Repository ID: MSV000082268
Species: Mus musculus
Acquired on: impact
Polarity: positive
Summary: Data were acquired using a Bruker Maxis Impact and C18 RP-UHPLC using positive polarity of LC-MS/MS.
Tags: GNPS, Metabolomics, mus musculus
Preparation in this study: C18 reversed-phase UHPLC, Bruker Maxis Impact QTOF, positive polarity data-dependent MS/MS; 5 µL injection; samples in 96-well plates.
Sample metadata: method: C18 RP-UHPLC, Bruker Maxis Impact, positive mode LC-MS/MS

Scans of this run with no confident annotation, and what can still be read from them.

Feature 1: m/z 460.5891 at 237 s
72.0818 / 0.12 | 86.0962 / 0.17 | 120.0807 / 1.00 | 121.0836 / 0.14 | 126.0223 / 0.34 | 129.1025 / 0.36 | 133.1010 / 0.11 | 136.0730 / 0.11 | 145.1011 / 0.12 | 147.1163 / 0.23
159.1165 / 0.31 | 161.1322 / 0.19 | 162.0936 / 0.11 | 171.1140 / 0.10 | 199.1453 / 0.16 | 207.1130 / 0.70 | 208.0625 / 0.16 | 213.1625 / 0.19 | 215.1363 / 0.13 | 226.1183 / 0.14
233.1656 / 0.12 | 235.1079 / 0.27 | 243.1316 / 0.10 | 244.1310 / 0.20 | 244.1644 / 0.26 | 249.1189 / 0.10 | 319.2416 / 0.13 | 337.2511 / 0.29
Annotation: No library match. No confident formula. Small ions: 161.1322 C12H17+, 145.1011 C11H13+, 133.1010 C10H13+, 86.0962 C5H12N+, 72.0818 C4H10N+. Often a marker: 86.0962 (leucine or isoleucine immonium); isomers are possible.

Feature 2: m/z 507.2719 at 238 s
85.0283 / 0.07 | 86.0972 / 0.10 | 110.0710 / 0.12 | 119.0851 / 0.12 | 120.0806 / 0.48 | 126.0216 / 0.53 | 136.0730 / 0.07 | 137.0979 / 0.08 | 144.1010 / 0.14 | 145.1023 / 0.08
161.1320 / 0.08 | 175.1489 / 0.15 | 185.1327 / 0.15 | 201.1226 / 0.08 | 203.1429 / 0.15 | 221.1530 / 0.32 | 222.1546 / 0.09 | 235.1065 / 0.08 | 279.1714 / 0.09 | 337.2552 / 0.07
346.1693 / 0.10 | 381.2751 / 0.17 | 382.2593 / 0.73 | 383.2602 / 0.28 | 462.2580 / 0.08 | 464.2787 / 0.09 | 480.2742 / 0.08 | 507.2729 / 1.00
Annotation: Ion formula probably C23H43N2O8S+. Estimated probability 0.54.
Peak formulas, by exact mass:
85.0283 C4H5O2+
86.0972 C5H12N+
119.0851 C9H11+
145.1023 C11H13+
161.1320 C12H17+
175.1489 C13H19+
185.1327 C14H17+
201.1226 C9H17N2O3+
203.1429 C14H19O+
221.1530 C14H21O2+
279.1714 C15H23N2O3+
337.2552 C21H37OS+
346.1693 C16H28NO5S+
381.2751 C21H37N2O4+
382.2593 C21H36NO5+
507.2729 precursor
Chance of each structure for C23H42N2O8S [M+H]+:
C[N+](C)(C)CC(CC(=O)[O-])OC(=O)CCCCCCCC=CCCCC(=O)NCCS(=O)(=O)O (in silico) (19%)
none of these (81%)

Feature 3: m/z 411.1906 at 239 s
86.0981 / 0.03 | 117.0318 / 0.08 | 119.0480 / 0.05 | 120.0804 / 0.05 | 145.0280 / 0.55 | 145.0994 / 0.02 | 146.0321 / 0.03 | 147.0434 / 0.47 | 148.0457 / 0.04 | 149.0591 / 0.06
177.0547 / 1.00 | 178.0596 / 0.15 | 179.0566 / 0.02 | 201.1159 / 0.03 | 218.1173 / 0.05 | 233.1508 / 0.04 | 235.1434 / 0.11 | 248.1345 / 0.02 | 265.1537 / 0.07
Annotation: [M+H]+ of C23H26N2O5, probably COc1cc(C=CC(=O)NCCCCNC(=O)C=Cc2ccc(O)cc2)ccc1O. Likely class: Cinnamic acids and derivatives. Estimated probability 0.72.
Peak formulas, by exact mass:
145.0280 C9H5O2+
147.0434 C9H7O2+ coumaroyl acylium
149.0591 C9H9O2+
177.0547 C10H9O3+ feruloyl acylium
218.1173 C13H16NO2+
235.1434 C13H19N2O2+
265.1537 C14H21N2O3+
Chance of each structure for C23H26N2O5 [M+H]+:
COc1cc(C=CC(=O)NCCCCNC(=O)C=Cc2ccc(O)cc2)ccc1O (72%)
Coumaroyl feruloylputrescine, COc1cc(C=CC(=O)N(CCCCN)C(=O)C=Cc2ccc(O)cc2)ccc1O (4%)
none of these (24%)

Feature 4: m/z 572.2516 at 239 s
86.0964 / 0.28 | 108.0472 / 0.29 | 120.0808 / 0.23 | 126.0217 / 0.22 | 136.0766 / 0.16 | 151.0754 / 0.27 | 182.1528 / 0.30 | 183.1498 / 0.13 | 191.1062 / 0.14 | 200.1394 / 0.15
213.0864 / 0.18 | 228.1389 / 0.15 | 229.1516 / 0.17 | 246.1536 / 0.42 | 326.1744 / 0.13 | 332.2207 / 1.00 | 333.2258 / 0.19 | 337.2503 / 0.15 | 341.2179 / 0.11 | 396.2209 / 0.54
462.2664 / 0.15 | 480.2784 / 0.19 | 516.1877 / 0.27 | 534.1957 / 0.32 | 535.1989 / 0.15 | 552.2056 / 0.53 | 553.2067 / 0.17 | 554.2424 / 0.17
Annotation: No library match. No confident formula. Neutral losses: H2O to 554.2424, C4H8 to 516.1877, C6H8O6 to 396.2209. Small ions: 136.0766 C8H10NO+, 86.0964 C5H12N+. Often a marker: 136.0766 (tyrosine immonium), 86.0964 (leucine or isoleucine immonium); isomers are possible.

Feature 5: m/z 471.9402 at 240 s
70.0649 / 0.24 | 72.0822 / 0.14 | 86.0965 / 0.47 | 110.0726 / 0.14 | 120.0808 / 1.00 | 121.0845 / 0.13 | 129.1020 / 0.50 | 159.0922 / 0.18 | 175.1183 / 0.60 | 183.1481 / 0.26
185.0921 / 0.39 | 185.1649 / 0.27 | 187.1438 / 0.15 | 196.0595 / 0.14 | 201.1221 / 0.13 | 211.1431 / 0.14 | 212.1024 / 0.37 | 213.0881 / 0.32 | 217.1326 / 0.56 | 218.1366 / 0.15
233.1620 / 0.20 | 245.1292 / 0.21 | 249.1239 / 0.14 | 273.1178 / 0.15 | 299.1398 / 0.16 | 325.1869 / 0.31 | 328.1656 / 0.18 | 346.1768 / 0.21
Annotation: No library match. No confident formula. Small ions: 159.0922 C10H11N2+, 86.0965 C5H12N+, 70.0649 C4H8N+. Often a marker: 159.0922 (tryptophan immonium), 86.0965 (leucine or isoleucine immonium), 70.0649 (proline immonium); isomers are possible.

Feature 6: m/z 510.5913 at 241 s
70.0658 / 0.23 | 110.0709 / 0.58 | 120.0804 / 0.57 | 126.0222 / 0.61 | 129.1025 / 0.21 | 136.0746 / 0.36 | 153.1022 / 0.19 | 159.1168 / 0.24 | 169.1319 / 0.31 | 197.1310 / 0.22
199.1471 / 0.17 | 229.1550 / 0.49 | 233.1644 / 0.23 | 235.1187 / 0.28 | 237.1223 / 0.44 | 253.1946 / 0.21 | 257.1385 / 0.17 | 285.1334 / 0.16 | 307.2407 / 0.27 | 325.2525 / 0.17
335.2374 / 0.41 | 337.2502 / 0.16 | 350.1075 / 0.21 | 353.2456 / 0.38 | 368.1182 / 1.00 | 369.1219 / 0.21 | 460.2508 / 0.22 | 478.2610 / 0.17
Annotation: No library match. No confident formula. Small ions: 159.1168 C12H15+, 110.0709 C5H8N3+, 70.0658 C4H8N+. Often a marker: 110.0709 (histidine immonium), 70.0658 (proline immonium); isomers are possible.

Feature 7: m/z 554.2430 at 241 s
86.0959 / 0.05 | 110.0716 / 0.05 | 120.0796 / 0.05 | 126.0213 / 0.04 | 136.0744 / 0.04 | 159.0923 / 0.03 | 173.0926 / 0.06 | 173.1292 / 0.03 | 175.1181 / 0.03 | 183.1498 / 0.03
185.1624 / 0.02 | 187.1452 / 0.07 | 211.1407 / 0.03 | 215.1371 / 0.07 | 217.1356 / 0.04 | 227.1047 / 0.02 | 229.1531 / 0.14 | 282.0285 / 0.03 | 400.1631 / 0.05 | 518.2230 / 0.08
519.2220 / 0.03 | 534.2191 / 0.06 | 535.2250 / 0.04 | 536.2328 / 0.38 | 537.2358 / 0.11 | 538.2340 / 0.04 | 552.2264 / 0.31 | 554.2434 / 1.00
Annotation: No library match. No confident formula. Neutral losses: H2O to 536.2328, 2 H2O to 518.2230. Small ions: 86.0959 C5H12N+.

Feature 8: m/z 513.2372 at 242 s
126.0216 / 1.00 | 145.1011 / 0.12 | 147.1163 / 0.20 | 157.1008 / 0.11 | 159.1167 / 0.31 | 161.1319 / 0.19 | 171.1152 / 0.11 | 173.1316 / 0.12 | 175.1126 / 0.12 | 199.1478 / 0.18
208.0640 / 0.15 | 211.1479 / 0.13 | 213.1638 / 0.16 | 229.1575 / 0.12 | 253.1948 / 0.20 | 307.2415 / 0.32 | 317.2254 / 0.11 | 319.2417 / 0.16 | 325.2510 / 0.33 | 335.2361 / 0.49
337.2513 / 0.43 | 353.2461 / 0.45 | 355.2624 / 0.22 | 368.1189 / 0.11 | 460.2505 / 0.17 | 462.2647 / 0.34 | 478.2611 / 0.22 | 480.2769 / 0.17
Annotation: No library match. No confident formula. Small ions: 159.1167 C12H15+, 145.1011 C11H13+.
